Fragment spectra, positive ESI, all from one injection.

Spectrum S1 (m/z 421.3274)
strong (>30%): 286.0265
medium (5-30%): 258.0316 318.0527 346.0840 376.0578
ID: Best ion formula, uncertain: C21H45N2O6+. This scan alone may not settle the call. Some main peaks are unassigned, so the spectrum may be mixed. tR 8.5 min.

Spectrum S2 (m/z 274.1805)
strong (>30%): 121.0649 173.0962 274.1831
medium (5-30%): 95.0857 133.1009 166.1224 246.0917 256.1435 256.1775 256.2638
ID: Fragments with one fitting formula: 166.1224 C10H16NO+, 133.1009 C10H13+, 121.0649 C8H9O+, 95.0857 C7H11+. tR 9.6 min.

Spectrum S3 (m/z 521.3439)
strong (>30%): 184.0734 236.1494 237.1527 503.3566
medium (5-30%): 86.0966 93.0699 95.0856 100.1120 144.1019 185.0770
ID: Ion formula C26H51NO7P+; adduct and structure open. What was isolated is the M+1 isotope of that ion. tR 10.0 min.

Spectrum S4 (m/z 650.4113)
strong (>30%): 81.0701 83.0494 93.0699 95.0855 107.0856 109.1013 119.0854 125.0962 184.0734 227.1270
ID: Fragments with one fitting formula: 125.0962 C8H13O+, 119.0854 C9H11+, 109.1013 C8H13+, 107.0856 C8H11+, 95.0855 C7H11+, 93.0699 C7H9+, 83.0494 C5H7O+, 81.0701 C6H9+. tR 10.2 min.

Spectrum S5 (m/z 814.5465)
strong (>30%): 814.5466 [C47H76NO10+ precursor]
medium (5-30%): 100.1121 137.0597 [C8H9O2+] 144.1020 520.3649 796.5354 [C47H74NO9+]
weak (<5%): 93.0700 [C7H9+] 236.1494 [C10H22NO5+] 502.3532 [C30H48NO5+] 512.3221 [C27H46NO8+]
ID: Best ion formula, uncertain: C47H76NO10+. tR 10.7 min.

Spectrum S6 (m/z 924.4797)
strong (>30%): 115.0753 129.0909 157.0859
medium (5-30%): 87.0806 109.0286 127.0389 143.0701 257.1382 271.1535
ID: Fragments with one fitting formula: 157.0859 C8H13O3+, 143.0701 C7H11O3+, 129.0909 C7H13O2+, 127.0389 C6H7O3+, 115.0753 C6H11O2+, 109.0286 C6H5O2+, 87.0806 C5H11O+. tR 11.0 min.

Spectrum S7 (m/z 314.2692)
strong (>30%): 83.0855 [C6H11+] 87.0443 [C4H7O2+] 89.0599 90.0549 [C3H8NO2+] 95.0851 [C7H11+] 103.0390 [C4H7O3+] 109.1013 [C8H13+] 133.0853 296.3313 297.2803
ID: C18H36NO3+; most likely C18H35NO3 as [M+H]+. No structure assigned. tR 11.0 min.

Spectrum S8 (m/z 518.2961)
strong (>30%): 145.1224 [C8H17O2+] 201.1120 [C10H17O4+] 301.1646 [C15H25O6+] 307.2629 [C20H35O2+]
medium (5-30%): 81.0702 [C6H9+] 87.0441 [C4H7O2+] 95.0856 [C7H11+] 107.0856 [C8H11+] 109.1010 [C8H13+] 119.0856 [C9H11+]
ID: Best ion formula, uncertain: C25H44NO10+. tR 11.2 min.
Ranked candidates for C25H40O10 [M+NH4]+: CC(C)C1OC(=O)C(C(C)C)OC(=O)C(C(C)C)OC(=O)C(C(C)C)OC(=O)C(C(C)C)OC1=O (in silico), p=0.16 | something else, p=0.84

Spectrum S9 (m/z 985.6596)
strong (>30%): 100.1120 [C6H14N+] 439.3510 [C23H45N5O3+•]
medium (5-30%): 86.0965 [C5H12N+] 155.0816 [C7H11N2O2+] 326.2694 [C19H36NO3+] 349.2124 [C19H29N2O4+] 411.3590 [C24H47N2O3+] 420.2484 [C22H34N3O5+] 510.3882 886.5925
ID: Tentatively CCCCCCCCCCC1OC(=O)C(CC(C)C)N(C)C(=O)C(C(C)C)NC(=O)C(Cc2ccccc2)NC(=O)C(C(C)CC)OC(=O)C(C(C)OC)NC(=O)C(C)NC(=O)C(CC(C)C)NC1=O or a related isomer (C53H88N6O11, [M+H]+). tR 11.5 min.
Ranked candidates for C53H88N6O11 [M+H]+: CCCCCCCCCCC1OC(=O)C(CC(C)C)N(C)C(=O)C(C(C)C)NC(=O)C(Cc2ccccc2)NC(=O)C(C(C)CC)OC(=O)C(C(C)OC)NC(=O)C(C)NC(=O)C(CC(C)C)NC1=O, p=0.19 | something else, p=0.81

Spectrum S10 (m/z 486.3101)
strong (>30%): 89.0598 [C4H9O2+] 195.1229 [C8H19O5+] 363.3105 [C20H43O5+]
medium (5-30%): 85.1012 [C6H13+] 95.0855 [C7H11+] 107.0855 [C8H11+] 109.1012 [C8H13+] 119.0858 [C9H11+] 133.0859 [C6H13O3+] 177.1120 [C8H17O4+]
ID: Best ion formula, uncertain: C22H48NO8S+. Another ion of the same compound would help confirm this. tR 11.7 min.

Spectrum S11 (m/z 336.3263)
strong (>30%): 81.0700 [C6H9+] 83.0856 [C6H11+] 89.0598 95.0855 [C7H11+] 97.1012 [C7H13+] 109.1012 [C8H13+] 151.0966 301.2891 [C22H37+] 319.3008 336.3269 [C22H42NO+ precursor]
ID: Best ion formula, uncertain: C22H42NO+. tR 11.8 min.

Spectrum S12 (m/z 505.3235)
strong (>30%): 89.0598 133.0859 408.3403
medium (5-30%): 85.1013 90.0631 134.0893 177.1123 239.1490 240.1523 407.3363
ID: Best ion formula, uncertain: C22H50NO9S+. What was isolated is the M+1 isotope of that ion. tR 12.0 min.

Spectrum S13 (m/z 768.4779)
strong (>30%): 89.0598 [C4H9O2+] 133.0859 [C6H13O3+]
medium (5-30%): 85.1014 [C6H13+] 87.0442 [C4H7O2+] 109.1012 [C8H13+] 177.1119 [C8H17O4+] 199.1697 [C12H23O2+] 257.2489 671.4954 [C34H71O12+] 688.5237
ID: C34H74NO15S+; most likely C34H70O15S as [M+NH4]+. No structure assigned. tR 12.1 min.
Ranked candidates for C34H70O15S [M+NH4]+: CCCCCCCCCCCCOCCOCCOCCOCCOCCOCCOCCOCCOCCOCCOCCOS(=O)(=O)O, p=0.47 | something else, p=0.53

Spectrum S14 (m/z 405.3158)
strong (>30%): 83.0856 [C6H11+] 91.0542 [C7H7+] 95.0856 [C7H11+] 107.0856 [C8H11+] 155.0855 [C12H11+] 193.1007 [C15H13+] 195.1169 [C15H15+] 221.1326 [C17H17+] 247.1484 [C19H19+] 373.2887 [C28H37+]
ID: Best ion formula, uncertain: C29H41O+. Another ion of the same compound would help confirm this. tR 12.4 min.

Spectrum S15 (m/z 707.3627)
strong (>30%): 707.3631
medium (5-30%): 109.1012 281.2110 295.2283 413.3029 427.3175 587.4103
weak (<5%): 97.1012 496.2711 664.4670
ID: Fragments with one fitting formula: 109.1012 C8H13+, 97.1012 C7H13+. tR 12.5 min.

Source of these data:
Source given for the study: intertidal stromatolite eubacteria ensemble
Instrument: Q Exactive
Preparation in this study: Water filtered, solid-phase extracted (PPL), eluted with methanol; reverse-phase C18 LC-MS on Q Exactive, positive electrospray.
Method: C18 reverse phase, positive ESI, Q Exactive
Site: S2
Setting: stromatolite barrage pool
Material: pool water (dissolved organic matter)
Study: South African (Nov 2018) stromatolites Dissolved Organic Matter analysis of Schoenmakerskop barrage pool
